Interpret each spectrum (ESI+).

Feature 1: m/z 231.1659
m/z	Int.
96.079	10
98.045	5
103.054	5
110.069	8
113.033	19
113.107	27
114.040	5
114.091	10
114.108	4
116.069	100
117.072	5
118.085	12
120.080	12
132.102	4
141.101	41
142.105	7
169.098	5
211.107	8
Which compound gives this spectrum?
By mass alone: 113.107 C6H13N2+. No formula scored well. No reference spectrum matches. Elutes at 124 s.

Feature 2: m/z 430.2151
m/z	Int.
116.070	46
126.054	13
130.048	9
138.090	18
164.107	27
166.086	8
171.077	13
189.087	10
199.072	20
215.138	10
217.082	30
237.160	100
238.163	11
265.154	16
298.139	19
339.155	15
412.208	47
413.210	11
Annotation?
Neutral losses: H2O to 412.208, C3H9NO2 to 339.155. Formula candidates: C19H32N3O8+ 0.53; C22H33NNaO6+ 0.17; C23H32N3O3S+ 0.11. Top candidate: [M+H]+ of C19H31N3O8. Assuming C19H32N3O8+: assigned ions: 412.208 C19H30N3O7+, 265.154 C14H21N2O3+, 217.082 C8H13N2O5+, 215.138 C10H19N2O3+, 199.072 C8H11N2O4+, 189.087 C7H13N2O4+, 171.077 C7H11N2O3+, 166.086 C9H12NO2+, 164.107 C10H14NO+, 138.090 C8H12NO+, 130.048 C5H8NO3+, 126.054 C6H8NO2+, 116.070 C5H10NO2+. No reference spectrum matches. Elutes at 125 s.

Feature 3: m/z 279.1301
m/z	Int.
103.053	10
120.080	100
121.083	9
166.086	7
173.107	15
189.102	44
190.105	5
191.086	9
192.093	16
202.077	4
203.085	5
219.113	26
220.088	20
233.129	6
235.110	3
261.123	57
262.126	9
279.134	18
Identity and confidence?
Formula candidates: C14H19N2O4+ 0.53. Top candidate: [M+H]+ of C14H18N2O4. Assuming C14H19N2O4+: main product ions: 261.123 C14H17N2O3+, 233.129 C13H17N2O2+, 219.113 C12H15N2O2+, 189.102 C11H13N2O+, 173.107 C11H13N2+, 166.086 C9H12NO2+, 120.080 C8H10N+, 103.053 C8H7+. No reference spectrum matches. Elutes at 118 s.

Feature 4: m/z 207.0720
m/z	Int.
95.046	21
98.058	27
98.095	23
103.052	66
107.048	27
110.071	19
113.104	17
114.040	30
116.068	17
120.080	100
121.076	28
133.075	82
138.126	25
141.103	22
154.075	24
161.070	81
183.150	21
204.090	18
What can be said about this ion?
By mass alone: 116.068 C5H10NO2+, 98.095 C6H12N+. No formula scored well. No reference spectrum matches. Elutes at 121 s.

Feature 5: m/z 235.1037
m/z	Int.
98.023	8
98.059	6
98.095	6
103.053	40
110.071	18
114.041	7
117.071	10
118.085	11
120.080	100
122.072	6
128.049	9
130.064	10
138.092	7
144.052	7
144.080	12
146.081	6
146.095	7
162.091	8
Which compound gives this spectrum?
C12H15N2O3+; most likely C12H14N2O3 as [M+H]+. No structure assigned. Likely class: Carboxylic acids and derivatives. This scan alone may not settle the call. (p = 0.85). Elutes at 117 s.
Peak formulas, by exact mass: 98.023 C4H4NO2+ | 98.059 C5H8NO+ | 98.095 C6H12N+ | 103.053 C8H7+ | 120.080 C8H10N+ | 128.049 C9H6N+ | 130.064 C9H8N+ | 138.092 C8H12NO+ | 144.080 C10H10N+ | 146.081 C6H12NO3+ | 146.095 C10H12N+ | 162.091 C10H12NO+
Possible structures for C12H14N2O3 [M+H]+ (probability): CYCLO(-PHE-SER), O=C1NC(Cc2ccccc2)C(=O)NC1CO 0.35 | 6-benzyl-3-hydroxy-3-methylpiperazine-2,5-dione, CC1(O)NC(=O)C(Cc2ccccc2)NC1=O 0.05 | other 0.60

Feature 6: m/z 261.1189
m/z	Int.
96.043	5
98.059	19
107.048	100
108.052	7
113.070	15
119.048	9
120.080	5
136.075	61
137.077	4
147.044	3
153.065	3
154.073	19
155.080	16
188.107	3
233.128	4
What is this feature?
[M+H]+ of C14H16N2O3; probably cyclo(tyrosyl-prolyl), O=C1NC(Cc2ccc(O)cc2)C(=O)N2CCCC12 or a near isomer. (p = 0.87). Elutes at 123 s.
Peak formulas, by exact mass: 96.043 C5H6NO+ | 98.059 C5H8NO+ | 107.048 C7H7O+ | 113.070 C5H9N2O+ | 119.048 C8H7O+ | 120.080 C8H10N+ | 136.075 C8H10NO+ | 155.080 C7H11N2O2+
Possible structures for C14H16N2O3 [M+H]+ (probability): cyclo(tyrosyl-prolyl), O=C1NC(Cc2ccc(O)cc2)C(=O)N2CCCC12 0.87 | O=C1NC2CCCN(C2=O)C1Cc1ccc(O)cc1 0.04 | other 0.09

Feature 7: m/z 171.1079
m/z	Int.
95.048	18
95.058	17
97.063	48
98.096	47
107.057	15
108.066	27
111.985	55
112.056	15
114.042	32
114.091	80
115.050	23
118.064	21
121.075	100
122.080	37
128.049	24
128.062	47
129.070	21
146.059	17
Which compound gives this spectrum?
By mass alone: 98.096 C6H12N+. No formula scored well. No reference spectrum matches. Elutes at 120 s.

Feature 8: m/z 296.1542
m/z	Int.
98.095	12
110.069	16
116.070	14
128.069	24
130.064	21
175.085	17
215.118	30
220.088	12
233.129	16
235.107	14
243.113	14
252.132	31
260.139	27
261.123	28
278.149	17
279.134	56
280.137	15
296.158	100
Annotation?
Ion formula probably C14H22N3O4+. (p = 0.61). Elutes at 124 s.
Peak formulas, by exact mass: 98.095 C6H12N+ | 110.069 C5H8N3+ | 116.070 C5H10NO2+ | 128.069 C6H10NO2+ | 130.064 C9H8N+ | 175.085 C10H11N2O+ | 215.118 C13H15N2O+ | 233.129 C13H17N2O2+ | 235.107 C12H15N2O3+ | 243.113 C14H15N2O2+ | 252.132 C12H18N3O3+ | 260.139 C14H18N3O2+ | 261.123 C14H17N2O3+ | 278.149 C14H20N3O3+ | 279.134 C14H19N2O4+ | 296.158 C14H22N3O4+ precursor

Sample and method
Sample origin: Photorhabdus or Xenorhabdus
Mass spectrometer: impact
Preparation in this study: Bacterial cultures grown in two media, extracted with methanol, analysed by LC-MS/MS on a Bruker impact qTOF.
Method: Bruker impact qTOF LC-MS/MS
Material: bacterial culture extract
Extract: methanol
Study: PhotoXeno Thai screen
Keywords: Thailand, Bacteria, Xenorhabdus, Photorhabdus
